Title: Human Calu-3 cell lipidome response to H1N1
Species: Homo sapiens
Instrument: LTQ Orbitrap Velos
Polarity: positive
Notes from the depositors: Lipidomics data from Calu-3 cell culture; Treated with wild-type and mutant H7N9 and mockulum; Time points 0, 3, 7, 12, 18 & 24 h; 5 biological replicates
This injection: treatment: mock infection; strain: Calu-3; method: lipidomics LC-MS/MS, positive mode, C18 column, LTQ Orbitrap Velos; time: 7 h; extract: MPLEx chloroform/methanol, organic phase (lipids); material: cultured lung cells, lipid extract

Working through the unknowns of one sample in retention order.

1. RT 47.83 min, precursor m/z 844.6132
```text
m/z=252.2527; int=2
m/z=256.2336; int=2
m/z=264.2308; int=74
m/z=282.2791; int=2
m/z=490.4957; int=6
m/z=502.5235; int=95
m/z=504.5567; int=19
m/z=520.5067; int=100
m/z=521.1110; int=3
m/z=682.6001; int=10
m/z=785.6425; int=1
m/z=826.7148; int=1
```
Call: Ion formula C46H86NO12+; adduct and structure open. A better scan would help confirm this.

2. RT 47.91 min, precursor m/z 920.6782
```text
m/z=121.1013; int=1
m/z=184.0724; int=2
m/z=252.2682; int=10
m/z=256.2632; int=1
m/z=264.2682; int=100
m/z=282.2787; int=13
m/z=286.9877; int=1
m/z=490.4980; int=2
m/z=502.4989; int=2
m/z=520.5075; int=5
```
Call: Main product ions: 282.2787 C18H36NO+, 264.2682 C18H34N+. Ion C48H94N3O13+, likely [M+NH4]+ of C48H90N2O13; structure open. Confidence 0.77.
Chance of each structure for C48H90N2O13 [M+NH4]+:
- 9% CCCCCCCCCCCCCC=CC(O)C(COC1OC(CO)C(OC2OC(CO)C(O)C(O)C2NC(C)=O)C(O)C1O)NC(=O)CCCCCCCCCCCCCCC (in silico)
- 3% CCCCCCCCCCCCCC=CC(O)C(COC1OC(CO)C(OC2OC(CO)C(O)C(O)C2O)C(O)C1NC(C)=O)NC(=O)CCCCCCCCCCCCCCC
- 88% something else

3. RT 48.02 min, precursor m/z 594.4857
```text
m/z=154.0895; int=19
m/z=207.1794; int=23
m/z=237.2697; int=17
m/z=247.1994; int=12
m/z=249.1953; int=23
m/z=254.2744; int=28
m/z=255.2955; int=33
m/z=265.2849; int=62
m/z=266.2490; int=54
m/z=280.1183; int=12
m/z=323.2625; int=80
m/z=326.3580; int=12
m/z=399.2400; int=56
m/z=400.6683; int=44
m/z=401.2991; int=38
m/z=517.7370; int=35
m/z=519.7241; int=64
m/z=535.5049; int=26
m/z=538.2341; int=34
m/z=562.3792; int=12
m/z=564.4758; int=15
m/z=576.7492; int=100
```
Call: Ion formula C32H69NO6P+; adduct and structure open. A better scan would help confirm this.

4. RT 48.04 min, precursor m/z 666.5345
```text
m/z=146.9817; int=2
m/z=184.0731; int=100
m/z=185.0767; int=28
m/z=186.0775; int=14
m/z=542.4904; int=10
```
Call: A weak lead: PC O-28:0, C36H74NO7P, [M+H]+. What was isolated is the M+2 isotope of that ion. Confidence 0.62.

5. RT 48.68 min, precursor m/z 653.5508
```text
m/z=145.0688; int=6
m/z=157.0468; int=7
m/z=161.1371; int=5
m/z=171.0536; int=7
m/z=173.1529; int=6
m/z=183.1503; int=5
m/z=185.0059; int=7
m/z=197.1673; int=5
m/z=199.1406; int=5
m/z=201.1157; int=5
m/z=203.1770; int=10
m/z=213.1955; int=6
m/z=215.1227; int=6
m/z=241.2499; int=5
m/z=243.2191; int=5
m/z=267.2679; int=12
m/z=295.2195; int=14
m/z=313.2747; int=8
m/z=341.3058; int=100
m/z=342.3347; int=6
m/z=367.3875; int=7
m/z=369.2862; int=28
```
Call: Ion formula C43H73O4+; adduct and structure open. Class: Glycerolipids. A better scan would help confirm this. Confidence 0.96.

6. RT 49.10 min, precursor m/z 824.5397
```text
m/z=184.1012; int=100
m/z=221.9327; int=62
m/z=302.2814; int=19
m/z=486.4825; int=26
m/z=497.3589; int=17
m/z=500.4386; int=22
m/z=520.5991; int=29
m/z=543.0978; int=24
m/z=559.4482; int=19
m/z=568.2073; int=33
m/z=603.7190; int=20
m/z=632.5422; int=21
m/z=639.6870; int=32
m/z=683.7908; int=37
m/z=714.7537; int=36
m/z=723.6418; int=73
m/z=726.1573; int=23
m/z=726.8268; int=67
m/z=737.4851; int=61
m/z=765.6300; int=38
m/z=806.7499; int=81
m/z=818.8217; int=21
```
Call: Ion formula C43H80NNaO10P+; adduct and structure open. A better scan would help confirm this.

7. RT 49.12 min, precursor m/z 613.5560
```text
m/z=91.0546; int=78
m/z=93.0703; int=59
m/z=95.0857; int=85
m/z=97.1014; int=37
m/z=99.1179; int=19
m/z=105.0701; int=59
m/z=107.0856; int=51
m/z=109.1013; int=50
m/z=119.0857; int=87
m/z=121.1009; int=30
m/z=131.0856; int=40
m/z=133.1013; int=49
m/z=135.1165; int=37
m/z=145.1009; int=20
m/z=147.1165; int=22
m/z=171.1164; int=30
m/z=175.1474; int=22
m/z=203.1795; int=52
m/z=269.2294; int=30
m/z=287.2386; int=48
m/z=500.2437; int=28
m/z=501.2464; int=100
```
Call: Fragment formulas: 119.0857 C9H11+, 95.0857 C7H11+. Best ion formula, uncertain: C41H73O3+. Confidence 0.68.
Chance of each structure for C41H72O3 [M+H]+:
- 9% CCCCCC=CCC=CCC=CCC=CCCCC(=O)OC(=O)CCCCCCCCCCCCCCCCCCCC (in silico)
- 3% CCCCCC=CCC=CCC=CCC=CCCCC(=O)OCC(=O)CCCCCCCCCCCCCCCCCCC (in silico)
- 3% CCCCCC=CCC=CCC=CCC=CCCCC(=O)OCCCCCCCCCCCCCCCCCCCCC=O (in silico)
- 85% something else

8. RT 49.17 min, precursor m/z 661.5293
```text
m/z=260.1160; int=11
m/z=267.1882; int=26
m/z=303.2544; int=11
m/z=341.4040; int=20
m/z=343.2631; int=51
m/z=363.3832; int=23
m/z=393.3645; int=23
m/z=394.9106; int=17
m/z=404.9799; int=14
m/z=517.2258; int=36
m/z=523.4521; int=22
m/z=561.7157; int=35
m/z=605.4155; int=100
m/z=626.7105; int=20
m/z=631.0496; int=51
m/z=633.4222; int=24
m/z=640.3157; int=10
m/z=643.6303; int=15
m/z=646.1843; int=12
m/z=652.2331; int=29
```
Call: Ion formula C36H74N2O6P+; adduct and structure open. A better scan would help confirm this.

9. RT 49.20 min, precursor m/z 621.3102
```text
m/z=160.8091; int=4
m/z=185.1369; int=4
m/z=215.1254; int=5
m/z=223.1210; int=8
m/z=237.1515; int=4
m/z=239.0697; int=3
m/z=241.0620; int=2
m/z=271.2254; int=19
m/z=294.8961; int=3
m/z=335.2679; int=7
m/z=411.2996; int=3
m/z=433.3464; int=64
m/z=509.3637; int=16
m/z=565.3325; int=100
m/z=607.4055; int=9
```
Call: Best ion formula, uncertain: C33H51O7P2+. A better scan would help confirm this.

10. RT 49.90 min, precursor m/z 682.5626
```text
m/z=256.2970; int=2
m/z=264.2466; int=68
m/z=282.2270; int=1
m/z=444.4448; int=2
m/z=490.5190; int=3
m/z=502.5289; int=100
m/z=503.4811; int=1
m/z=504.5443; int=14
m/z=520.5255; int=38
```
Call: Best ion formula, uncertain: C40H76NO7+. A better scan would help confirm this.

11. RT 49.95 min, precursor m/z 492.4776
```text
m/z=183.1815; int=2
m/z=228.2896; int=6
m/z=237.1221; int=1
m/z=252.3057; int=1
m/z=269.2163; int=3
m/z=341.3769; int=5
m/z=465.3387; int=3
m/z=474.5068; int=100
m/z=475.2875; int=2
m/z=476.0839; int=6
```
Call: Ion formula C32H62NO2+; adduct and structure open. A better scan would help confirm this. Much of the strong signal is not assigned to this ion.

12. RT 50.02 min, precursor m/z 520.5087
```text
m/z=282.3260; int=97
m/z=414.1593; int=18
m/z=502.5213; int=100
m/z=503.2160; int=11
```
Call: Ion formula C34H66NO2+; adduct and structure open. A better scan would help confirm this.

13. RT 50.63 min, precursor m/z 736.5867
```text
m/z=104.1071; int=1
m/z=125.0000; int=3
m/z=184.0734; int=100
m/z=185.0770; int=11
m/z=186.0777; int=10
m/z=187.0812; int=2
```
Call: A weak lead: PC O-32:0;O, C40H82NO8P, [M+H]+. Confidence 0.83.

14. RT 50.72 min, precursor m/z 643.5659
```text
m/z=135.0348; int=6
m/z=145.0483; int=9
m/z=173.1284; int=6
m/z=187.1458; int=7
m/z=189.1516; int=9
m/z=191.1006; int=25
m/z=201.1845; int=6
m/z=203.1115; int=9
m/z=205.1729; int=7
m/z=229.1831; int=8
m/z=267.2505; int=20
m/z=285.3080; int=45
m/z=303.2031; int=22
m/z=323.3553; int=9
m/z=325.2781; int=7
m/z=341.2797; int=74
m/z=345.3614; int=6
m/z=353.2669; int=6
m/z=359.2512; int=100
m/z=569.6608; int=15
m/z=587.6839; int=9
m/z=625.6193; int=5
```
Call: Best ion formula, uncertain: C42H75O4+.

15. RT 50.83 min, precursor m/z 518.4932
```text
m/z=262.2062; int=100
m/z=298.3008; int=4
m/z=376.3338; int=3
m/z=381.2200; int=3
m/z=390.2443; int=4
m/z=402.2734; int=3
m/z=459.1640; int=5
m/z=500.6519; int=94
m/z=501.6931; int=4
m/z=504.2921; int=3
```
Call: Ion formula C34H64NO2+; adduct and structure open. A better scan would help confirm this. Much of the strong signal is not assigned to this ion.

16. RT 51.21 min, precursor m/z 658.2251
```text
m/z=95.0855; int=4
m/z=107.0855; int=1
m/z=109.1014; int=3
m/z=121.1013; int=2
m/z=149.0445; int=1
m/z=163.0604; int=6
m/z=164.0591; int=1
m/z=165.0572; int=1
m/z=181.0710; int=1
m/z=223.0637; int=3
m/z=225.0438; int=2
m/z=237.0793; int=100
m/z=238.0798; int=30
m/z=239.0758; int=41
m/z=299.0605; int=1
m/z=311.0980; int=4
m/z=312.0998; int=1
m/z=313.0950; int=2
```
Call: Formula candidates: C31H36N3O13+ 0.16. Low-mass fragments fit 163.0604 C6H11O5+.

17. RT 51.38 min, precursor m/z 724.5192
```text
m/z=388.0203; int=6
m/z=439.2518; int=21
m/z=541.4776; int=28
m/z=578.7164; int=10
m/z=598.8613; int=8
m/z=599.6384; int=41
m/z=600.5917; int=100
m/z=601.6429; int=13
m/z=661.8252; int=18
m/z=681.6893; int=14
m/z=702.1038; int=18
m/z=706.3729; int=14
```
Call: Best ion formula, uncertain: C41H73NO7P+. What was isolated is the M+2 isotope of that ion.

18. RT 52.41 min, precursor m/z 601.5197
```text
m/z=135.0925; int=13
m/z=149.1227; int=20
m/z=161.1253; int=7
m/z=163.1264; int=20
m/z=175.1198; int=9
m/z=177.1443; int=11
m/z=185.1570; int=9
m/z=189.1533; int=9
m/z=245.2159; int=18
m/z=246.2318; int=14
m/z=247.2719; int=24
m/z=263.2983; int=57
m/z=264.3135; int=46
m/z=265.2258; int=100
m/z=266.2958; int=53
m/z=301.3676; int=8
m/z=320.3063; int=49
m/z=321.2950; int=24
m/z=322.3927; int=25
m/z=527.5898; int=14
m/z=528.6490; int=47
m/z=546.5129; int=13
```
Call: Best ion formula, uncertain: C39H69O4+. A better scan would help confirm this. Much of the strong signal is not assigned to this ion.

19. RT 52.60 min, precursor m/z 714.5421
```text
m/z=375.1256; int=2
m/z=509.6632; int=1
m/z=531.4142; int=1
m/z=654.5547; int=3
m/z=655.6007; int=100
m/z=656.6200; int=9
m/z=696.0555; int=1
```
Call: Ion formula C38H78NNaO7P+; adduct and structure open. A better scan would help confirm this. Much of the strong signal is not assigned to this ion.

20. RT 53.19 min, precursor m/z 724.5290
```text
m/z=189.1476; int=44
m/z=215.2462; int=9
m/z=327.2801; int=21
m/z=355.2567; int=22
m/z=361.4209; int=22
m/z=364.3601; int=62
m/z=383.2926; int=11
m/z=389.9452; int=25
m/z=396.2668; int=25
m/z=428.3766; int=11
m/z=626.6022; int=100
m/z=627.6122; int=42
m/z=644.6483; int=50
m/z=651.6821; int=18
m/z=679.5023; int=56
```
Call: Ion formula C41H75NO7P+; adduct and structure open. A better scan would help confirm this.

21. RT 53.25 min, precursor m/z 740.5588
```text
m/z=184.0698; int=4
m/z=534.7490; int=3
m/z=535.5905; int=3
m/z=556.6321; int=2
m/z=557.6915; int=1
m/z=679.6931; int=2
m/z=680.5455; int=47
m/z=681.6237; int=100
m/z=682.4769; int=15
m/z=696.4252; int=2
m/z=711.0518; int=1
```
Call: Best ion formula, uncertain: C42H79NO7P+. Much of the strong signal is not assigned to this ion.

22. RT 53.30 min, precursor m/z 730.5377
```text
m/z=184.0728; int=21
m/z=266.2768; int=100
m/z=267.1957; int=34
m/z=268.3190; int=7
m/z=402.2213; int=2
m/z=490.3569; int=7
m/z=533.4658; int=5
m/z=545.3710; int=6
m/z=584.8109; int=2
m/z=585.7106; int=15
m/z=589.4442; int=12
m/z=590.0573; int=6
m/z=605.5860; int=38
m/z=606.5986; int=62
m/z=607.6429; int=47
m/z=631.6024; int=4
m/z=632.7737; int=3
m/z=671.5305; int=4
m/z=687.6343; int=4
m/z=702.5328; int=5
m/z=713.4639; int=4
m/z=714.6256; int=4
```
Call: Best ion formula, uncertain: C40H77NO8P+.
